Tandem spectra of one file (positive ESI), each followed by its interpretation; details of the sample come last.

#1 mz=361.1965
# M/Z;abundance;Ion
70.0655;724;C4H8N+
84.0810;675;C5H10N+
86.0966;10000;C5H12N+
116.0708;1223;C5H10NO2+
156.0771;696;
164.1072;1337;C10H14NO+
199.1806;2886;C11H23N2O+
200.1282;5381;C10H18NO3+
218.1391;856;C10H20NO4+
227.1759;1229;C12H23N2O2+
247.1292;848;C10H19N2O5+
307.1649;3167;C16H23N2O4+ (3 H2O lost)
325.1759;2266;C16H25N2O5+ (2 H2O lost)
343.1874;956;C16H27N2O6+ (H2O lost)
Likely formula C16H28N2O7 ([M+H]+, ion C16H29N2O7+). (p = 0.90). Retention 1.3 min.

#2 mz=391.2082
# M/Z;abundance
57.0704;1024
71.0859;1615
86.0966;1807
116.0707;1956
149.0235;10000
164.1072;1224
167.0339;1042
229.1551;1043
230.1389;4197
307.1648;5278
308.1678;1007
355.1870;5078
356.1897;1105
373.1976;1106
Losses from the precursor: H2O to 373.1976, 2 H2O to 355.1870, C6H10O5 to 229.1551. Fragments with one fitting formula: 116.0707 C5H10NO2+, 86.0966 C5H12N+, 71.0859 C5H11+, 57.0704 C4H9+. No formula scored well. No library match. Retention 1.4 min.

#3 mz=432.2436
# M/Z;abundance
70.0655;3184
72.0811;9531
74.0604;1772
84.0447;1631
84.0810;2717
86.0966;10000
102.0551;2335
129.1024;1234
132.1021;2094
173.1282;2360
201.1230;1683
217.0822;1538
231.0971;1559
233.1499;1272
Fragments with one fitting formula: 102.0551 C4H8NO2+, 86.0966 C5H12N+, 84.0810 C5H10N+, 84.0447 C4H6NO+, 74.0604 C3H8NO+, 72.0811 C4H10N+, 70.0655 C4H8N+. No formula scored well. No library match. Retention 1.3 min.

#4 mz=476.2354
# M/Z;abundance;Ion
70.0655;4941;C4H8N+
72.0811;10000;C4H10N+
74.0604;7446;C3H8NO+
84.0447;5254;C4H6NO+
86.0966;9331;C5H12N+
102.0551;4644;C4H8NO2+
132.1020;7153;C6H14NO2+
140.0706;3674;C7H10NO2+
201.1232;6201;C9H17N2O3+
203.1031;7812;C8H15N2O4+
229.1184;5918;C10H17N2O4+
231.0973;5977;C9H15N2O5+
243.1338;3833;C11H19N2O4+
247.1290;5288;C10H19N2O5+
Tentative composition C19H34N5O9+. (p = 0.53). Retention 1.2 min.

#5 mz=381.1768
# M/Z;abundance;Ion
70.0655;3618;C4H8N+
72.0811;6631;C4H10N+
74.0604;6631;C3H8NO+
84.0444;2137;C4H6NO+
84.0810;5713;C5H10N+
86.0966;5361;C5H12N+
110.0714;2321;C5H8N3+
116.0704;1808;C5H10NO2+
120.0809;10000;
166.0864;4277;C9H12NO2+
171.0766;2233;C7H11N2O3+
188.1026;2397;C7H14N3O3+
216.0983;3911;C8H14N3O4+
219.1496;2394;C13H19N2O+
Tentatively Asn-Thr-Phe, CC(O)C(NC(=O)C(N)CC(N)=O)C(=O)NC(Cc1ccccc1)C(=O)O or a related isomer (C17H24N4O6, [M+H]+). This scan alone may not settle the call. (p = 0.68). Retention 1.2 min.
Ranked candidates for C17H24N4O6 [M+H]+: Asn-Thr-Phe, CC(O)C(NC(=O)C(N)CC(N)=O)C(=O)NC(Cc1ccccc1)C(=O)O: 68% | none of these: 32%

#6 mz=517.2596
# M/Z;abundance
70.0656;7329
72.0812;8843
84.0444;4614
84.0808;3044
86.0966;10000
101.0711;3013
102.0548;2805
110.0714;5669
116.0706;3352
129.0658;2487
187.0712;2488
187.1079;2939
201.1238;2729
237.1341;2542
Fragments with one fitting formula: 129.0658 C5H9N2O2+, 116.0706 C5H10NO2+, 102.0548 C4H8NO2+, 101.0711 C4H9N2O+, 86.0966 C5H12N+, 84.0808 C5H10N+, 84.0444 C4H6NO+, 72.0812 C4H10N+, 70.0656 C4H8N+. No formula scored well. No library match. Retention 1.2 min.

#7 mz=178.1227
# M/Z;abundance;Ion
55.9349;172;
58.0656;1786;C3H8N+
73.0287;923;
91.0543;1051;C7H7+ (C4H9NO lost)
105.0337;300;C7H5O+ (C4H11N lost)
119.0492;4475;C8H7O+ (C3H9N lost)
120.0525;347;
128.9508;491;
135.9453;216;
136.0759;248;C8H10NO+ (C3H6 lost)
146.9614;383;
149.0124;392;
153.9559;187;
178.1227;10000;C11H16NO+ (precursor)
Tentatively trimethyl(phenacyl)azanium, C[N+](C)(C)CC(=O)c1ccccc1 or a related isomer (C11H16NO, [M]+). (p = 0.51). Retention 1.2 min.
Ranked candidates for C11H16NO [M]+: trimethyl(phenacyl)azanium, C[N+](C)(C)CC(=O)c1ccccc1: 34% | none of these: 66%

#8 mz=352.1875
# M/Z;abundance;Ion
70.0655;3867;C4H8N+
72.0811;7739;C4H10N+
84.0809;5229;C5H10N+
86.0966;5615;C5H12N+
120.0809;10000;
136.0759;4324;C8H10NO+
143.1181;6851;C7H15N2O+
171.1129;3040;C8H15N2O2+
182.0812;2222;C9H12NO3+
195.0739;1863;
235.1081;3081;C12H15N2O3+
240.0955;5132;
308.1573;2350;
352.1856;2776;C17H26N3O5+ (precursor)
Likely formula C17H25N3O5 ([M+H]+, ion C17H26N3O5+). (p = 0.72). Retention 1.2 min.

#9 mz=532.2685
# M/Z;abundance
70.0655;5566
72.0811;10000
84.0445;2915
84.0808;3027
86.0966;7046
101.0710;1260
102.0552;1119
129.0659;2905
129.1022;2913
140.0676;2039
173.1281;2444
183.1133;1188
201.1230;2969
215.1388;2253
Fragments with one fitting formula: 129.0659 C5H9N2O2+, 102.0552 C4H8NO2+, 101.0710 C4H9N2O+, 86.0966 C5H12N+, 84.0808 C5H10N+, 84.0445 C4H6NO+, 72.0811 C4H10N+, 70.0655 C4H8N+. No formula scored well. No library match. Retention 1.3 min.

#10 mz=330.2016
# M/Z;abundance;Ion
70.0655;10000;C4H8N+
72.0811;2438;C4H10N+
74.0604;1801;C3H8NO+
84.0810;2302;C5H10N+
86.0966;5034;C5H12N+
115.0869;1862;C5H11N2O+
132.1021;2224;C6H14NO2+
143.0816;1802;C6H11N2O2+
143.1180;1754;C7H15N2O+
171.1129;2903;C8H15N2O2+
189.1232;2927;C8H17N2O3+
199.1077;2468;C9H15N2O3+
229.1550;7520;C11H21N2O3+
330.2031;2351;C15H28N3O5+ (precursor)
Likely formula C15H27N3O5 ([M+H]+, ion C15H28N3O5+). (p = 0.99). Retention 1.2 min.
Ranked candidates for C15H27N3O5 [M+H]+: Thr-Pro-Ile, CCC(C)C(NC(=O)C1CCCN1C(=O)C(N)C(C)O)C(=O)O: 14% | Thr-Pro-Leu, CC(C)CC(NC(=O)C1CCCN1C(=O)C(N)C(C)O)C(=O)O: 4% | none of these: 82%

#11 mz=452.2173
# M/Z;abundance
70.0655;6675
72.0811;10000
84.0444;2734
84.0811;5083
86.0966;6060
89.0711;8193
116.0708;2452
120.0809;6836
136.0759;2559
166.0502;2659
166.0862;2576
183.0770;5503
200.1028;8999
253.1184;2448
Fragments with one fitting formula: 116.0708 C5H10NO2+, 89.0711 C3H9N2O+, 86.0966 C5H12N+, 84.0811 C5H10N+, 84.0444 C4H6NO+, 72.0811 C4H10N+, 70.0655 C4H8N+. Ranked ion formulas (unconfirmed): C25H30N3O5+ (100% of fragment height). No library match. Retention 1.3 min.

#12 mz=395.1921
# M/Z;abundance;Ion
70.0655;5005;C4H8N+
72.0811;8247;C4H10N+
74.0604;5151;C3H8NO+
84.0445;2363;C4H6NO+
84.0810;3242;C5H10N+
86.0966;6846;C5H12N+
116.0708;3928;C5H10NO2+
119.0816;2908;C4H11N2O2+
120.0808;10000;
136.0758;8013;C8H10NO+
166.0864;5820;C9H12NO2+
250.1188;4790;C12H16N3O3+
310.1841;4849;
341.1536;3628;
Tentatively Asn-Tyr-Val, CC(C)C(NC(=O)C(Cc1ccc(O)cc1)NC(=O)C(N)CC(N)=O)C(=O)O or a related isomer (C18H26N4O6, [M+H]+). (p = 0.51). Retention 1.4 min.

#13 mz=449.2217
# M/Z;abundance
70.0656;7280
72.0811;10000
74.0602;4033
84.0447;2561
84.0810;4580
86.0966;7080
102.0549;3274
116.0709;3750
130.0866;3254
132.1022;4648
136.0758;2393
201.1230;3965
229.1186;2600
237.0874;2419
Fragments with one fitting formula: 130.0866 C6H12NO2+, 116.0709 C5H10NO2+, 102.0549 C4H8NO2+, 86.0966 C5H12N+, 84.0810 C5H10N+, 84.0447 C4H6NO+, 74.0602 C3H8NO+, 72.0811 C4H10N+, 70.0656 C4H8N+. Ranked ion formulas (unconfirmed): C22H33N4O4S+ (100% of fragment height). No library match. Retention 1.2 min.

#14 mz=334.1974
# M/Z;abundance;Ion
72.0811;1274;C4H10N+
74.0604;4099;C3H8NO+
84.0445;1169;C4H6NO+
84.0810;1761;C5H10N+
86.0966;3440;C5H12N+
112.0758;1523;C6H10NO+
130.0864;10000;C6H12NO2+
132.1020;1807;C6H14NO2+
157.0974;3313;C7H13N2O2+
175.1079;7637;C7H15N2O3+
185.0920;1312;C8H13N2O3+
203.1028;7749;C8H15N2O4+
233.1497;1831;C10H21N2O4+
272.1605;3127;C12H22N3O4+ (C2H6O2 lost)
Tentatively Thr-Thr-Leu, CC(C)CC(NC(=O)C(NC(=O)C(N)C(C)O)C(C)O)C(=O)O or a related isomer (C14H27N3O6, [M+H]+). (p = 0.51). Retention 1.2 min.
Ranked candidates for C14H27N3O6 [M+H]+: Thr-Thr-Leu, CC(C)CC(NC(=O)C(NC(=O)C(N)C(C)O)C(C)O)C(=O)O: 15% | Thr-Thr-Ile, CCC(C)C(NC(=O)C(NC(=O)C(N)C(C)O)C(C)O)C(=O)O: 11% | none of these: 74%

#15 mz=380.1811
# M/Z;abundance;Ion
70.0655;650;C4H8N+
72.0811;5312;C4H10N+
74.0604;1226;C3H8NO+
84.0445;409;C4H6NO+
84.0810;697;C5H10N+
86.0966;1107;C5H12N+
120.0809;10000;
121.0843;740;
166.0862;432;C9H12NO2+
216.0984;845;C8H14N3O4+
219.1496;4648;C13H19N2O+
220.1532;681;
247.1443;1262;C14H19N2O2+
281.1132;1124;C13H17N2O5+ (C5H9NO lost)
Tentatively Val-Phe-Asp, CC(C)C(N)C(=O)NC(Cc1ccccc1)C(=O)NC(CC(=O)O)C(=O)O or a related isomer (C18H25N3O6, [M+H]+). (p = 0.62). Retention 1.3 min.
Ranked candidates for C18H25N3O6 [M+H]+: Val-Phe-Asp, CC(C)C(N)C(=O)NC(Cc1ccccc1)C(=O)NC(CC(=O)O)C(=O)O: 62% | none of these: 38%

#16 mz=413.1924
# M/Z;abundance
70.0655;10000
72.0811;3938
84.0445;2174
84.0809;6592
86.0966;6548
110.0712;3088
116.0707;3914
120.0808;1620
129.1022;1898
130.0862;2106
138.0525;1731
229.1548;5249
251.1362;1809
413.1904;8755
Fragments with one fitting formula: 116.0707 C5H10NO2+, 86.0966 C5H12N+, 84.0809 C5H10N+, 84.0445 C4H6NO+, 72.0811 C4H10N+, 70.0655 C4H8N+. Ranked ion formulas (unconfirmed): C19H29N2O8+ (91% of fragment height). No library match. Retention 1.3 min.

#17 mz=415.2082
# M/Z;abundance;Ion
70.0655;10000;C4H8N+
72.0812;4136;C4H10N+
84.0809;4158;C5H10N+
86.0966;6133;C5H12N+
110.0714;1488;
116.0707;2261;C5H10NO2+
129.1020;1718;C6H13N2O+
173.0923;2056;C7H13N2O3+
187.1078;2089;C8H15N2O3+
203.1026;1857;C8H15N2O4+
215.1391;2073;C10H19N2O3+
229.1554;1812;C11H21N2O3+
253.1518;1238;
415.2051;5483;C19H31N2O8+ (precursor)
Tentative composition C19H31N2O8+. This spectrum alone may not be enough to confirm it. (p = 0.59). Retention 1.2 min.

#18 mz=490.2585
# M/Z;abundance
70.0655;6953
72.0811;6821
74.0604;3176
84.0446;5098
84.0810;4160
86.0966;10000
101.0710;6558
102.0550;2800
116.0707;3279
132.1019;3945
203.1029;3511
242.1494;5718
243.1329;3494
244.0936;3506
Fragments with one fitting formula: 116.0707 C5H10NO2+, 102.0550 C4H8NO2+, 101.0710 C4H9N2O+, 86.0966 C5H12N+, 84.0810 C5H10N+, 84.0446 C4H6NO+, 74.0604 C3H8NO+, 72.0811 C4H10N+, 70.0655 C4H8N+. Ranked ion formulas (unconfirmed): C22H40N3O7S+ (100% of fragment height). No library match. Retention 1.4 min.

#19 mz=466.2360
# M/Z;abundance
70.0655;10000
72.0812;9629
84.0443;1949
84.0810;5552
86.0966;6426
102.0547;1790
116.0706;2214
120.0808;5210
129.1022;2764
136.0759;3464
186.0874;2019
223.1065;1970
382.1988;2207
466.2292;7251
Fragments with one fitting formula: 116.0706 C5H10NO2+, 102.0547 C4H8NO2+, 86.0966 C5H12N+, 84.0810 C5H10N+, 84.0443 C4H6NO+, 72.0812 C4H10N+, 70.0655 C4H8N+. No formula scored well. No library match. Retention 1.2 min.

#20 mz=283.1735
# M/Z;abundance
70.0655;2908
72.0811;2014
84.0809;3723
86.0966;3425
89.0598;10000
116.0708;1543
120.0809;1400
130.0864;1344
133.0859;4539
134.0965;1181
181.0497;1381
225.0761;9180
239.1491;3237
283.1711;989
Fragments with one fitting formula: 116.0708 C5H10NO2+, 89.0598 C4H9O2+, 86.0966 C5H12N+, 84.0809 C5H10N+, 72.0811 C4H10N+, 70.0655 C4H8N+. No formula scored well. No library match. Retention 1.3 min.

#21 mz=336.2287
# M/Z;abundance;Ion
70.0655;1348;C4H8N+
72.0812;1169;C4H10N+
84.0810;1577;C5H10N+
86.0966;1760;C5H12N+
100.0759;703;C5H10NO+
107.0492;1121;C7H7O+
114.0915;732;C6H12NO+
129.1024;546;C6H13N2O+
188.0709;1084;
206.1178;10000;C12H16NO2+
207.1213;1410;
229.0975;1353;
302.1020;561;
336.2283;7183;C18H30N3O3+ (precursor)
Likely formula C18H29N3O3 ([M+H]+, ion C18H30N3O3+). (p = 0.74). Retention 1.3 min.
Ranked candidates for C18H29N3O3 [M+H]+: CC(=O)NCCCCNCCCNC(=O)CCc1ccc(O)cc1 (in silico): 15% | CC(=O)NCCCNCCCCNC(=O)CCc1ccc(O)cc1 (in silico): 3% | none of these: 82%

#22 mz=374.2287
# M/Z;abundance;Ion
70.0655;765;C4H8N+
72.0811;1350;C4H10N+
84.0809;891;C5H10N+
86.0966;10000;C5H12N+
132.1019;781;C6H14NO2+
143.1179;757;C7H15N2O+
147.0763;745;C5H11N2O3+
148.0605;606;C5H10NO4+
159.0766;690;C6H11N2O3+
187.0714;595;C7H11N2O4+
189.1235;872;C8H17N2O3+
199.1805;4006;C11H23N2O+
227.1755;1503;C12H23N2O2+
261.1433;567;C11H21N2O5+
Likely formula C17H31N3O6 ([M+H]+, ion C17H32N3O6+). (p = 0.99). Retention 1.2 min.
Ranked candidates for C17H31N3O6 [M+H]+: Leu-Leu-Glu, CC(C)CC(N)C(=O)NC(CC(C)C)C(=O)NC(CCC(=O)O)C(=O)O: 11% | Ile-Leu-Glu, CCC(C)C(N)C(=O)NC(CC(C)C)C(=O)NC(CCC(=O)O)C(=O)O: 6% | Ile-Ile-Glu, CCC(C)C(N)C(=O)NC(C(=O)NC(CCC(=O)O)C(=O)O)C(C)CC: 4% | none of these: 79%

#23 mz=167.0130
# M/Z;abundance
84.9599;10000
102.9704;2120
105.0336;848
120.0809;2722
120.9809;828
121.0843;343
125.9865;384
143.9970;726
Reads as calcium adduct ion (CaC5H7N2O2+). (p = 0.86). Retention 1.3 min.

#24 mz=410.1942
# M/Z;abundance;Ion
70.0655;1473;C4H8N+
72.0811;10000;C4H10N+
84.0447;1791;C4H6NO+
84.0810;2023;C5H10N+
86.0966;1818;C5H12N+
102.0551;2141;C4H8NO2+
120.0809;2493;
136.0760;1224;C8H10NO+
166.0866;1453;C9H12NO2+
182.0812;1670;C9H12NO3+
201.1235;4836;C9H17N2O3+
229.1185;3777;C10H17N2O4+
247.1081;849;C13H15N2O3+
293.1128;936;C14H17N2O5+
Tentatively Glu-Val-Tyr, CC(C)C(NC(=O)C(N)CCC(=O)O)C(=O)NC(Cc1ccc(O)cc1)C(=O)O or a related isomer (C19H27N3O7, [M+H]+). (p = 0.52). Retention 1.3 min.
Ranked candidates for C19H27N3O7 [M+H]+: Val-Glu-Tyr, CC(C)C(N)C(=O)NC(CCC(=O)O)C(=O)NC(Cc1ccc(O)cc1)C(=O)O: 15% | Glu-Val-Tyr, CC(C)C(NC(=O)C(N)CCC(=O)O)C(=O)NC(Cc1ccc(O)cc1)C(=O)O: 9% | none of these: 76%

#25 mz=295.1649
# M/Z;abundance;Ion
84.0810;598;C5H10N+
86.0966;10000;C5H12N+
87.0999;578;
101.0711;1216;C4H9N2O+
120.0809;3325;
121.0843;383;
129.0659;774;C5H9N2O2+
136.0758;4038;C8H10NO+
165.0548;484;C9H9O3+
166.0865;2939;C9H12NO2+
177.1026;471;C10H13N2O+
182.0814;1151;C9H12NO3+
223.1084;699;C11H15N2O3+ (C4H8O lost)
295.1649;528;C15H23N2O4+ (precursor)
Likely H-Tyr-Leu-OH, CC(C)CC(NC(=O)C(N)Cc1ccc(O)cc1)C(=O)O or a close isomer (C15H22N2O4, [M+H]+). (p = 0.75). Retention 1.4 min.

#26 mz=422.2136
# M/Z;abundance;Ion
70.0655;4365;C4H8N+
72.0811;5298;C4H10N+
74.0604;5898;C3H8NO+
84.0446;4138;C4H6NO+
84.0810;10000;C5H10N+
86.0966;7700;C5H12N+
116.0707;3093;C5H10NO2+
129.1023;9497;C6H13N2O+
132.1022;2761;C6H14NO2+
136.0393;2534;C7H6NO2+
136.0759;2052;C8H10NO+
193.0606;4451;C9H9N2O3+
233.1492;4124;C10H21N2O4+
368.1829;3083;C17H26N3O6+ (3 H2O lost)
Tentative composition C17H32N3O9+. Another ion of the same compound would help confirm this. (p = 0.65). Retention 1.2 min.

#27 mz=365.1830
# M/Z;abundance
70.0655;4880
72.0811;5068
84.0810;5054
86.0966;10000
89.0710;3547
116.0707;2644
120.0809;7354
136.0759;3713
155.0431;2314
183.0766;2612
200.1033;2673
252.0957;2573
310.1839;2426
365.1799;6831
Fragments with one fitting formula: 116.0707 C5H10NO2+, 89.0710 C3H9N2O+, 86.0966 C5H12N+, 84.0810 C5H10N+, 72.0811 C4H10N+, 70.0655 C4H8N+. No formula scored well. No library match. Retention 1.3 min.

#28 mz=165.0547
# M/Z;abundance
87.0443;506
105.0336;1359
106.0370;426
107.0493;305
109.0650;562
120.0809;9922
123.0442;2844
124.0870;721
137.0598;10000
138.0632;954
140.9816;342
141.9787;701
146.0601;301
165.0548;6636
Losses from the precursor: CO to 137.0598, C2H2O to 123.0442, C2H4O2 to 105.0336. Fragments with one fitting formula: 87.0443 C4H7O2+. No formula scored well. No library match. Retention 1.3 min.

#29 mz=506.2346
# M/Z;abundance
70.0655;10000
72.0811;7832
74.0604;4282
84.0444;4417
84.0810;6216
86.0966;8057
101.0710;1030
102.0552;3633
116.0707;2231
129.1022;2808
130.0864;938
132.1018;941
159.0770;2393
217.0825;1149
Fragments with one fitting formula: 116.0707 C5H10NO2+, 102.0552 C4H8NO2+, 101.0710 C4H9N2O+, 86.0966 C5H12N+, 84.0810 C5H10N+, 84.0444 C4H6NO+, 74.0604 C3H8NO+, 72.0811 C4H10N+, 70.0655 C4H8N+. Ranked ion formulas (unconfirmed): C21H36N3O11+ (97% of fragment height). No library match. Retention 1.3 min.

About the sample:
Source: Mus musculus
MS platform: QExactive
Run details: time: 1 week; strain: DBA/2J; material: feces
Data set: Mouse Paroxetine administration
